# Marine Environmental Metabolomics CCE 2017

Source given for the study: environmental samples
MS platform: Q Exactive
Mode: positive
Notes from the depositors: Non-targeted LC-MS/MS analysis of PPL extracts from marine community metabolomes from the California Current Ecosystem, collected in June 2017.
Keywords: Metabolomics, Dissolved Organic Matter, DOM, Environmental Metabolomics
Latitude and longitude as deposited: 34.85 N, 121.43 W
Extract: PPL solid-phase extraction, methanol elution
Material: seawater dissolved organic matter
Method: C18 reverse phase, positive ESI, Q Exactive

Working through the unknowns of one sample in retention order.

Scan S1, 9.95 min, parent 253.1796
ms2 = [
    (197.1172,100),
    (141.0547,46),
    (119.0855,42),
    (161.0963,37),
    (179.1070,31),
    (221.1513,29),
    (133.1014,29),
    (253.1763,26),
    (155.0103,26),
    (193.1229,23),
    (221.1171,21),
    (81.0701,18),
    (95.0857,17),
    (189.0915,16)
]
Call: By mass alone: 141.0547 C7H9O3+, 133.1014 C10H13+, 119.0855 C9H11+, 95.0857 C7H11+, 81.0701 C6H9+.

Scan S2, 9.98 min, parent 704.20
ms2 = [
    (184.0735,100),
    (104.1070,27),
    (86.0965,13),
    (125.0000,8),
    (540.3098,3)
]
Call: By mass alone: 104.1070 C5H14NO+, 86.0965 C5H12N+. Commonly read as 104.1070 (choline), though other structures fit.

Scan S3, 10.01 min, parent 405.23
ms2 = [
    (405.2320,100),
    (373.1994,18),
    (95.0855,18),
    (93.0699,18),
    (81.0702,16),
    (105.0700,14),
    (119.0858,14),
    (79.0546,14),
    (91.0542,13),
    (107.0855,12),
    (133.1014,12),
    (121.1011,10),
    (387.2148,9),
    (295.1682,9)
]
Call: By mass alone: 133.1014 C10H13+, 121.1011 C9H13+, 119.0858 C9H11+, 107.0855 C8H11+, 105.0700 C8H9+, 95.0855 C7H11+, 93.0699 C7H9+, 91.0542 C7H7+, 81.0702 C6H9+, 79.0546 C6H7+. Commonly read as 91.0542 (benzyl or tropylium), though other structures fit.

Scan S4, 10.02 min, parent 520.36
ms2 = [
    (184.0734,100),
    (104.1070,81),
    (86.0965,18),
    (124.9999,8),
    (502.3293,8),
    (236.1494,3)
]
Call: By mass alone: 104.1070 C5H14NO+, 86.0965 C5H12N+. Commonly read as 104.1070 (choline), though other structures fit.

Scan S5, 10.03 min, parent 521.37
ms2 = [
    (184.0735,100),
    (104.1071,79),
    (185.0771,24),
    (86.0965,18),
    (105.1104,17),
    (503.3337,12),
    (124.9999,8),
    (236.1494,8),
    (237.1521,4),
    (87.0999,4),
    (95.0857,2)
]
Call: By mass alone: 104.1071 C5H14NO+, 86.0965 C5H12N+. Commonly read as 104.1071 (choline), though other structures fit.

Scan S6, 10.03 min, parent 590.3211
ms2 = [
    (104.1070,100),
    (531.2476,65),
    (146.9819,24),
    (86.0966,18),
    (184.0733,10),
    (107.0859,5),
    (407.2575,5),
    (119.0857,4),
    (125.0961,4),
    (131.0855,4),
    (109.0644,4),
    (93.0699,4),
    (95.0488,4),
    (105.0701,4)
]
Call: By mass alone: 107.0859 C8H11+, 104.1070 C5H14NO+, 86.0966 C5H12N+. Commonly read as 104.1070 (choline), though other structures fit.

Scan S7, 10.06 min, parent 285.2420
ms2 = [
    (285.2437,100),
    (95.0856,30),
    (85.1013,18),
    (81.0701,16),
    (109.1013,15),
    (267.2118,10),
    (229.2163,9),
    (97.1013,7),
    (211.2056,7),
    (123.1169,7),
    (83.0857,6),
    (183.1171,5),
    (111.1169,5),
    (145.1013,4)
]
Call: By mass alone: 123.1169 C9H15+, 111.1169 C8H15+, 109.1013 C8H13+, 97.1013 C7H13+, 95.0856 C7H11+, 85.1013 C6H13+, 83.0857 C6H11+, 81.0701 C6H9+.

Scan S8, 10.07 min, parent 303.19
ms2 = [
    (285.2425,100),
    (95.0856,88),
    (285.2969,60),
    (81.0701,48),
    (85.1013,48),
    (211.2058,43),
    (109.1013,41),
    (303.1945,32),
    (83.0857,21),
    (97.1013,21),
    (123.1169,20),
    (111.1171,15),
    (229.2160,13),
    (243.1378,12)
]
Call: By mass alone: 123.1169 C9H15+, 111.1171 C8H15+, 109.1013 C8H13+, 97.1013 C7H13+, 95.0856 C7H11+, 85.1013 C6H13+, 83.0857 C6H11+, 81.0701 C6H9+.

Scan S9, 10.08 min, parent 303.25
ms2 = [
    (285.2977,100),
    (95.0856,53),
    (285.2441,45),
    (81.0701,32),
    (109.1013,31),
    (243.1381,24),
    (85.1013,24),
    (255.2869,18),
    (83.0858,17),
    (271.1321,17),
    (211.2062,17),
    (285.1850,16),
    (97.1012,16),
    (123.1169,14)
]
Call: By mass alone: 97.1012 C7H13+, 95.0856 C7H11+, 85.1013 C6H13+, 83.0858 C6H11+, 81.0701 C6H9+.

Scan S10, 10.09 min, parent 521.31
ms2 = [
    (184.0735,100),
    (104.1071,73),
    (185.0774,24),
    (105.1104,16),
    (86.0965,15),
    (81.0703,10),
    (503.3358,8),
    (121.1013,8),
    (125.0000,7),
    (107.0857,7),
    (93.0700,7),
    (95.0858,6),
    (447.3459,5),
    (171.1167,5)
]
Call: By mass alone: 171.1167 C13H15+, 121.1013 C9H13+, 107.0857 C8H11+, 104.1071 C5H14NO+, 95.0858 C7H11+, 93.0700 C7H9+, 86.0965 C5H12N+, 81.0703 C6H9+. Commonly read as 104.1071 (choline), though other structures fit.

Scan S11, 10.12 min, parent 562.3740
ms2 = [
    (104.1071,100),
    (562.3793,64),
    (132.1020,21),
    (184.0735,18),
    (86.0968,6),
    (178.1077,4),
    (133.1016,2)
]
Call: By mass alone: 132.1020 C6H14NO2+, 104.1071 C5H14NO+, 86.0968 C5H12N+. Commonly read as 104.1071 (choline), though other structures fit.

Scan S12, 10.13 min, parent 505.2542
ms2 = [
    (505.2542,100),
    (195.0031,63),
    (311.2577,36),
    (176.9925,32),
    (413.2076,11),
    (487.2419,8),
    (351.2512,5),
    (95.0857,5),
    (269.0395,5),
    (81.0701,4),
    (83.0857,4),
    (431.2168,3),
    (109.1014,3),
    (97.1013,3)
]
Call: By mass alone: 109.1014 C8H13+, 97.1013 C7H13+, 95.0857 C7H11+, 83.0857 C6H11+, 81.0701 C6H9+.

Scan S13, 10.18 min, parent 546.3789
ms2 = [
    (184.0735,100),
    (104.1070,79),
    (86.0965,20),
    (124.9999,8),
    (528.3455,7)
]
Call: By mass alone: 104.1070 C5H14NO+, 86.0965 C5H12N+. Commonly read as 104.1070 (choline), though other structures fit.

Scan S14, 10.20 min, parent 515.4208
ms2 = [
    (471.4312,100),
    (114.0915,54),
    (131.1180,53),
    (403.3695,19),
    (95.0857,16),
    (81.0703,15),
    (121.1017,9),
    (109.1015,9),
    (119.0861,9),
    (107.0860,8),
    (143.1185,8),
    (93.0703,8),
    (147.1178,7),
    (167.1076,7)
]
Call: By mass alone: 143.1185 C7H15N2O+, 131.1180 C6H15N2O+, 121.1017 C9H13+, 119.0861 C9H11+, 114.0915 C6H12NO+, 109.1015 C8H13+, 107.0860 C8H11+, 95.0857 C7H11+, 93.0703 C7H9+, 81.0703 C6H9+.

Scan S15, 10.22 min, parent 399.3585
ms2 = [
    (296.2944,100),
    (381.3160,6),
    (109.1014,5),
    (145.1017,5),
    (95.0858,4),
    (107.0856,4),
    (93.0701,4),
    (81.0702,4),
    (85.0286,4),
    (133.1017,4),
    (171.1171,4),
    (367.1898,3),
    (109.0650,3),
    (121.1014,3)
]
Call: By mass alone: 109.1014 C8H13+.

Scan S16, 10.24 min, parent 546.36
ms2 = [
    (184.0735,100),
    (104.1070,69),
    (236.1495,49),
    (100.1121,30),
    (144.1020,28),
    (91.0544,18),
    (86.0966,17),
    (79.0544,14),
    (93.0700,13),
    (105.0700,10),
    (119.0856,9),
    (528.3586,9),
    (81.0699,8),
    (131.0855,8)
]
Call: By mass alone: 144.1020 C7H14NO2+, 131.0855 C10H11+, 119.0856 C9H11+, 105.0700 C8H9+, 104.1070 C5H14NO+, 100.1121 C6H14N+, 93.0700 C7H9+, 91.0544 C7H7+, 86.0966 C5H12N+, 81.0699 C6H9+, 79.0544 C6H7+. Commonly read as 104.1070 (choline), 91.0544 (benzyl or tropylium), though other structures fit.

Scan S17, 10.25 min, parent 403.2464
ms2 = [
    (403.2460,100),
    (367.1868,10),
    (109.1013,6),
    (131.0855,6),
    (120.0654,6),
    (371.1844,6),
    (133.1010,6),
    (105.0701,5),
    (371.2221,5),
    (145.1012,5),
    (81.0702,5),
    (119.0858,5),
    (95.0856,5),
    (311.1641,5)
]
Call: By mass alone: 133.1010 C10H13+, 131.0855 C10H11+, 120.0654 C4H10NO3+, 119.0858 C9H11+, 109.1013 C8H13+, 105.0701 C8H9+, 95.0856 C7H11+, 81.0702 C6H9+.

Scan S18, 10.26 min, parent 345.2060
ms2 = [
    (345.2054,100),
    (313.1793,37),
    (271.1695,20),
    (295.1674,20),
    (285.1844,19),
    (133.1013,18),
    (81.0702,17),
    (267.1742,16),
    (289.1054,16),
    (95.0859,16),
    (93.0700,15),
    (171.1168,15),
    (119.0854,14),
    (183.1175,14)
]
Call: By mass alone: 171.1168 C13H15+, 133.1013 C10H13+, 119.0854 C9H11+, 95.0859 C7H11+, 93.0700 C7H9+, 81.0702 C6H9+.

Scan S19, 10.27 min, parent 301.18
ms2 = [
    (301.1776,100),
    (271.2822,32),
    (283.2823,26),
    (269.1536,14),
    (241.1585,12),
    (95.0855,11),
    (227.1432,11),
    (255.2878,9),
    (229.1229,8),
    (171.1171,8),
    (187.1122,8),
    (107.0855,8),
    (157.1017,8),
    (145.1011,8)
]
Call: By mass alone: 171.1171 C13H15+, 107.0855 C8H11+, 95.0855 C7H11+.

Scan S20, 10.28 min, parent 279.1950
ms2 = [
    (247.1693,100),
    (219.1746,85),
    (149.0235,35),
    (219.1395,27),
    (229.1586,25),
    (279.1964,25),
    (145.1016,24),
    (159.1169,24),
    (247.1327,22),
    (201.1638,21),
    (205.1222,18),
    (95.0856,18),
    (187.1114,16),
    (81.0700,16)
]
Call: By mass alone: 159.1169 C12H15+, 95.0856 C7H11+, 81.0700 C6H9+.

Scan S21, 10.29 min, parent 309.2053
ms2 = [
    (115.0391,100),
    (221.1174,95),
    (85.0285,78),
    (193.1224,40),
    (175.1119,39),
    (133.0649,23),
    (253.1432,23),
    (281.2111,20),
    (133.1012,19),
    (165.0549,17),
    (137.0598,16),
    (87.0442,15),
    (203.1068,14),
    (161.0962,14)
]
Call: By mass alone: 137.0598 C8H9O2+, 133.1012 C10H13+, 115.0391 C5H7O3+, 87.0442 C4H7O2+, 85.0285 C4H5O2+.

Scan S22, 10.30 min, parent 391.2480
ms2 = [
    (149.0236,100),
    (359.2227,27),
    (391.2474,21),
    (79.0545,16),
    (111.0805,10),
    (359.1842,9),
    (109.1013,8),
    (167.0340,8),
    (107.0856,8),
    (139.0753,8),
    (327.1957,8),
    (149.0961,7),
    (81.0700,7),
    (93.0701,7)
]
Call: By mass alone: 149.0961 C10H13O+, 111.0805 C7H11O+, 109.1013 C8H13+, 107.0856 C8H11+, 93.0701 C7H9+, 81.0700 C6H9+, 79.0545 C6H7+.

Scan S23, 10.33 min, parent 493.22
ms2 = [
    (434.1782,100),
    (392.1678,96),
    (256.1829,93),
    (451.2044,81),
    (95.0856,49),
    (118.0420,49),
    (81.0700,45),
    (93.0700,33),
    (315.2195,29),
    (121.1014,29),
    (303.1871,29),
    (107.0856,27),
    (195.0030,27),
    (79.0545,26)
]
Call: By mass alone: 121.1014 C9H13+, 107.0856 C8H11+, 95.0856 C7H11+, 93.0700 C7H9+, 81.0700 C6H9+, 79.0545 C6H7+.

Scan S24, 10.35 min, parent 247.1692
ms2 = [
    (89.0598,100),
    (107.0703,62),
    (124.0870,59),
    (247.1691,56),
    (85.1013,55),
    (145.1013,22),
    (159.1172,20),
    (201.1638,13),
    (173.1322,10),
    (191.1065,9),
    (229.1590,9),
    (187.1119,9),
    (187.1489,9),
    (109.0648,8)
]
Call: The ion at 124.0870 would be the monomer if this is a proton-bound dimer. By mass alone: 173.1322 C13H17+, 159.1172 C12H15+, 109.0648 C7H9O+, 89.0598 C4H9O2+, 85.1013 C6H13+. Commonly read as 89.0598 (polyethylene glycol unit), though other structures fit.

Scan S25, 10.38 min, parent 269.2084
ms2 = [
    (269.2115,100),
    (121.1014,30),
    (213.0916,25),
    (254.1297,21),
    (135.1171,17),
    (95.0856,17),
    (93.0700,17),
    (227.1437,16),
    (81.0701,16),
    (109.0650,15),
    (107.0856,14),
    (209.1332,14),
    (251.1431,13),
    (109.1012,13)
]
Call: No confident match or formula.

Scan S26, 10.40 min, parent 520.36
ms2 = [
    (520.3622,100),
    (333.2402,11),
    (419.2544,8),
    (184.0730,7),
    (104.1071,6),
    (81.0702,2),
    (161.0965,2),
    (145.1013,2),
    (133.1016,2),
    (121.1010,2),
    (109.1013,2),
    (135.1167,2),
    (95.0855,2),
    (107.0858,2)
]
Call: By mass alone: 135.1167 C10H15+, 133.1016 C10H13+, 121.1010 C9H13+, 109.1013 C8H13+, 107.0858 C8H11+, 104.1071 C5H14NO+, 95.0855 C7H11+, 81.0702 C6H9+. Commonly read as 104.1071 (choline), though other structures fit.

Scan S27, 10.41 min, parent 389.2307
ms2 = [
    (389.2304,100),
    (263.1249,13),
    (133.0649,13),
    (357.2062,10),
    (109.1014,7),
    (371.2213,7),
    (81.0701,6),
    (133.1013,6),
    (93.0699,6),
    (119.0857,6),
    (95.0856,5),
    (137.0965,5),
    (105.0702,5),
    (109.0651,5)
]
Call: By mass alone: 137.0965 C9H13O+, 133.1013 C10H13+, 119.0857 C9H11+, 109.1014 C8H13+, 109.0651 C7H9O+, 105.0702 C8H9+, 95.0856 C7H11+, 93.0699 C7H9+, 81.0701 C6H9+.

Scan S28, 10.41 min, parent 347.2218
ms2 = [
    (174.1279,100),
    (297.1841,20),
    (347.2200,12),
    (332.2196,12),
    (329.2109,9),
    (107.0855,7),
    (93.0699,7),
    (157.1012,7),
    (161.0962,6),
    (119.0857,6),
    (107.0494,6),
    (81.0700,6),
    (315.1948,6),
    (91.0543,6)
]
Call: By mass alone: 174.1279 C12H16N+, 119.0857 C9H11+, 107.0855 C8H11+, 107.0494 C7H7O+, 93.0699 C7H9+, 91.0543 C7H7+, 81.0700 C6H9+.

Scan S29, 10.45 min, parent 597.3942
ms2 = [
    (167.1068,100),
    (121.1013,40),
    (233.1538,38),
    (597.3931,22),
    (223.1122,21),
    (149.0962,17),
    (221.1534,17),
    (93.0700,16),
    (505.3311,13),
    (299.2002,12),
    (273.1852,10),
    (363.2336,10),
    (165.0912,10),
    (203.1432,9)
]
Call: By mass alone: 149.0962 C10H13O+, 121.1013 C9H13+, 93.0700 C7H9+.
